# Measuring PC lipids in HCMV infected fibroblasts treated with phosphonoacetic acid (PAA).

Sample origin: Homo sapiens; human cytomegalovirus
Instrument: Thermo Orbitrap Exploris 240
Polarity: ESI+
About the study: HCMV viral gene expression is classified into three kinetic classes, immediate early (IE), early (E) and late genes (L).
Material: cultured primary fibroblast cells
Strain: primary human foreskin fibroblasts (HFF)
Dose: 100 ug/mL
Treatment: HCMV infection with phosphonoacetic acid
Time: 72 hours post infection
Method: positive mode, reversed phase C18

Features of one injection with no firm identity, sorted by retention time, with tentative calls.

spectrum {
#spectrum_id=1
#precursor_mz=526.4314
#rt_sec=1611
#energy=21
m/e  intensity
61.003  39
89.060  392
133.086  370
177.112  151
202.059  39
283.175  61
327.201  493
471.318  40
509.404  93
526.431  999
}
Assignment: C27H60NO8+; most likely C27H56O8 as [M+NH4]+. No structure assigned. Class: Organooxygen compounds. Confidence 0.89.
Peak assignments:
  283.175 C12H27O7+
  327.201 C14H31O8+ (loss of C13H29N)
  509.404 C27H57O8+ (loss of NH3)
  526.431 C27H60NO8+ precursor

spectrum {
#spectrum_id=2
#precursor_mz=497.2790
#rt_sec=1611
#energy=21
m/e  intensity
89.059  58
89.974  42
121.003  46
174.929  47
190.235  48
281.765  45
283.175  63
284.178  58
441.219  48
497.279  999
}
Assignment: Composition C28H43NaO4P+; not identified further. This ion alone may not settle the call. The spectrum may be mixed.

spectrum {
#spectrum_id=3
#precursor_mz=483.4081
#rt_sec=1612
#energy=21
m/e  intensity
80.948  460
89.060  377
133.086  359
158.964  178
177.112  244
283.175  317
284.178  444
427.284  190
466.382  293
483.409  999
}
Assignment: Composition C25H56NO7+; not identified further. The selected precursor is its M+1 isotope peak.

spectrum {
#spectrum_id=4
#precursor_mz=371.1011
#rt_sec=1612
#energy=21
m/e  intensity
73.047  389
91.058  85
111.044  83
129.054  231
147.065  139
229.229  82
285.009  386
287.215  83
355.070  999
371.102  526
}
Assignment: Likely siloxane background ion. Confidence 0.95. The spectrum may be mixed.

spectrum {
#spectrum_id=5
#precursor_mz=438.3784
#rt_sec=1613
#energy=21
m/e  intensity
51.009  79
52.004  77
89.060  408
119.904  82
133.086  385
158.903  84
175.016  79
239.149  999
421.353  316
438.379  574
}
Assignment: C23H52NO6+; most likely C23H48O6 as [M+NH4]+. No structure assigned. Class: Organooxygen compounds. Confidence 0.84.
Structure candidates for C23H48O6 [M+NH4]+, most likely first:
  0.25 2-[2-[2-[2-(2-tridecoxyethoxy)ethoxy]ethoxy]ethoxy]ethanol, CCCCCCCCCCCCCOCCOCCOCCOCCOCCO
  0.75 other
Peak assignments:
  51.009 H3O3+
  239.149 C10H23O6+ (loss of C13H29N)
  421.353 C23H49O6+ (loss of NH3)
  438.379 C23H52NO6+ precursor

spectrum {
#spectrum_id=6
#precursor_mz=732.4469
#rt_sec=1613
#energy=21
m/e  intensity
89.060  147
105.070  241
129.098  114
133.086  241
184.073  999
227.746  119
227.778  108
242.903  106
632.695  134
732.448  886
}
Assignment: Unknown.

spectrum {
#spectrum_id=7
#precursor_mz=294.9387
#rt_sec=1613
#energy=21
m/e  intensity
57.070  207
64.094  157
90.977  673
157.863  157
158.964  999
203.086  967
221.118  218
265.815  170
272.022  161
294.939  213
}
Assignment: Reads as salt cluster ion (C4O4F6Na3+). Confidence 0.96.

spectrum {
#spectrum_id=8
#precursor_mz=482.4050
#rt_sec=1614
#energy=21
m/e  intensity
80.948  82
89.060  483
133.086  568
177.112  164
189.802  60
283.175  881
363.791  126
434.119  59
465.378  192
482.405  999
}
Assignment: C25H56NO7+; most likely C25H52O7 as [M+NH4]+. No structure assigned. Class: Organooxygen compounds. Confidence 0.90.
Structure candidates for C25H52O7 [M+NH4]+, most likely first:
  0.28 CCCCCCCCCCCCCOCCOCCOCCOCCOCCOCCO
  0.06 CCCCCCCCCCCC(C)OCCOCCOCCOCCOCCOCCO (in silico)
  0.66 other
Peak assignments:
  283.175 C12H27O7+ (loss of C13H29N)
  465.378 C25H53O7+ (loss of NH3)
  482.405 C25H56NO7+ precursor

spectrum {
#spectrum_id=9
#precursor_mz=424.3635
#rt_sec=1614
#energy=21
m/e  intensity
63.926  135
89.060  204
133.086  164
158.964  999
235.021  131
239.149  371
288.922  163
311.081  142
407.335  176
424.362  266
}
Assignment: Ion formula probably C22H50NO6+. Much of the strong signal is not assigned to this ion. The spectrum may be mixed.

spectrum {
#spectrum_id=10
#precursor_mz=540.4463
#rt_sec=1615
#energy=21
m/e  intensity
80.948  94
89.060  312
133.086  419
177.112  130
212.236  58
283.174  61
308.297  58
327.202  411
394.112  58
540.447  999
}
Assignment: Tentatively CCCCCCCCCCCCCCOCCOCCOCCOCCOCCOCCOCCO or a related isomer (C28H58O8, [M+NH4]+). Class: Organooxygen compounds. Confidence 0.51.
Structure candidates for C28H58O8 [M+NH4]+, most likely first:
  0.45 CCCCCCCCCCCCCCOCCOCCOCCOCCOCCOCCOCCO
  0.55 other
Peak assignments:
  327.202 C14H31O8+
  540.447 C28H62NO8+ precursor

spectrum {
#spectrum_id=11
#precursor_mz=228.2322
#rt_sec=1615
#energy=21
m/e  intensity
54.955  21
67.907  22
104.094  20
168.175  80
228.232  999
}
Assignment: Ion formula probably C14H30NO+. Confidence 0.89.
Peak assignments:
  168.175 C11H22N+ (loss of C3H8O)
  228.232 C14H30NO+ precursor

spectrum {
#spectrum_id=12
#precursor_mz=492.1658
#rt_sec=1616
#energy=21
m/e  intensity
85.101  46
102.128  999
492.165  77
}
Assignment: Tentative formulas, best first: C27H26NO8+ 0.56. The spectrum may be mixed.

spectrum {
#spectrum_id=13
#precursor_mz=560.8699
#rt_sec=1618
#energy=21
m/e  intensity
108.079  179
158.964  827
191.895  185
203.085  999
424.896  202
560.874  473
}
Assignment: Likely inorganic or metal-containing ion. This scan alone may not settle the call. Confidence 0.78.

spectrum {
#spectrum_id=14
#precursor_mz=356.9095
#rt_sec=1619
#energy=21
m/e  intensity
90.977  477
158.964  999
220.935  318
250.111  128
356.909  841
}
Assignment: Likely inorganic or metal-containing ion. This scan alone may not settle the call. Confidence 0.78.

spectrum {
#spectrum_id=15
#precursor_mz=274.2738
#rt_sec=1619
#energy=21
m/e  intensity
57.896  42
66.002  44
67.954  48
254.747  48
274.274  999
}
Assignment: Ion formula probably C16H36NO2+.
